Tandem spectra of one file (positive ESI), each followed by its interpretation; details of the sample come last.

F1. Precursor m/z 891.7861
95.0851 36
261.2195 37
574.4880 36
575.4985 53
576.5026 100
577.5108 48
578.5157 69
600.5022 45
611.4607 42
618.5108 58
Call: Ion formula C55H104NO7+; adduct and structure open. Likely class: Glycerolipids. The selected precursor is its M+1 isotope peak. tR 822 s. Collision energy 27.

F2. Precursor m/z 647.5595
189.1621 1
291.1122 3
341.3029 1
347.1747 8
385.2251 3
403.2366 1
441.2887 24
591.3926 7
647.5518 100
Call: Ion formula C39H76NaO5+; adduct and structure open. Another ion of the same compound would help confirm this. The spectrum may be mixed. tR 822 s. Collision energy 27.

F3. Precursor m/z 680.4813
439.1995 6 C26H32O4P+
495.2625 73 C30H40O4P+ (loss of C12H27N)
551.3248 100 C34H48O4P+ (loss of C8H19N)
607.3870 71 C38H56O4P+ (loss of C4H11N)
663.4497 24 C42H64O4P+ (loss of NH3)
Call: Likely Tris(2,4-di-tert-butylphenyl)phosphate, CC(C)(C)c1ccc(OP(=O)(Oc2ccc(C(C)(C)C)cc2C(C)(C)C)Oc2ccc(C(C)(C)C)cc2C(C)(C)C)c(C(C)(C)C)c1 or a close isomer (C42H63O4P, [M+NH4]+). Likely class: Organic phosphoric acids and derivatives. tR 823 s. Collision energy 27.
Structure candidates for C42H63O4P [M+NH4]+, most likely first: Tris(2,4-di-tert-butylphenyl)phosphate, CC(C)(C)c1ccc(OP(=O)(Oc2ccc(C(C)(C)C)cc2C(C)(C)C)Oc2ccc(C(C)(C)C)cc2C(C)(C)C)c(C(C)(C)C)c1 (0.35) | tris(3,5-ditert-butylphenyl) phosphate, CC(C)(C)c1cc(OP(=O)(Oc2cc(C(C)(C)C)cc(C(C)(C)C)c2)Oc2cc(C(C)(C)C)cc(C(C)(C)C)c2)cc(C(C)(C)C)c1 (0.04) | something else (0.61)

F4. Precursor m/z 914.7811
81.0695 18 C6H9+
95.0851 24 C7H11+
109.1006 17 C8H13+
263.2352 19 C18H31O+
337.2715 20 C21H37O3+
491.3700 13
599.4997 100 C39H67O4+
601.5152 36 C39H69O4+
615.4946 24 C39H67O5+
617.5101 81 C39H69O5+
Call: Tentative composition C57H104NO7+. tR 823 s. Collision energy 27.

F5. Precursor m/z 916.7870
81.0695 29 C6H9+
95.0851 36 C7H11+
599.4995 34 C39H67O4+
600.5032 60
601.5092 100 C39H69O4+
602.5189 28
603.5234 37 C35H71O7+
617.5063 44 C39H69O5+
618.5137 54
619.5179 74
Call: Ion formula C57H106NO7+; adduct and structure open. Likely class: Glycerolipids. This scan alone may not settle the call. tR 824 s. Collision energy 27.

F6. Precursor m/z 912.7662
81.0695 22 C6H9+
95.0851 26 C7H11+
109.1006 16 C8H13+
135.1160 13 C10H15+
261.2195 16
263.2351 14
279.2299 20
597.4843 12 C37H66NaO4+
599.4995 85
615.4943 100
Call: Tentative composition C55H103NNaO7+. Another ion of the same compound would help confirm this. tR 824 s. Collision energy 27.

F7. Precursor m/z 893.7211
317.2067 1
319.2222 12
575.4996 2
576.5034 1
597.4816 2
602.5191 1
611.4605 1
613.4764 9
637.4763 10 C39H66NaO5+
893.7145 100 C55H98NaO7+ precursor
Call: Tentative composition C55H98NaO7+. tR 824 s. Collision energy 27.

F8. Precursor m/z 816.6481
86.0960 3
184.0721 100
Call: Likely the lipid PC 38:2 (C46H88NO8P, [M+H]+). The selected precursor is its M+2 isotope peak. tR 824 s. Collision energy 27.

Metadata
Source: Helicoverpa armigera
Instrument: Thermo Fusion Tribrid Orbitrap
Material: whole larvae
Medium: artificial diet
Method: positive mode
Treatment: artificial diet (control)
Time: mid response (12-24 h)
Run details: sample source: Mid
Title: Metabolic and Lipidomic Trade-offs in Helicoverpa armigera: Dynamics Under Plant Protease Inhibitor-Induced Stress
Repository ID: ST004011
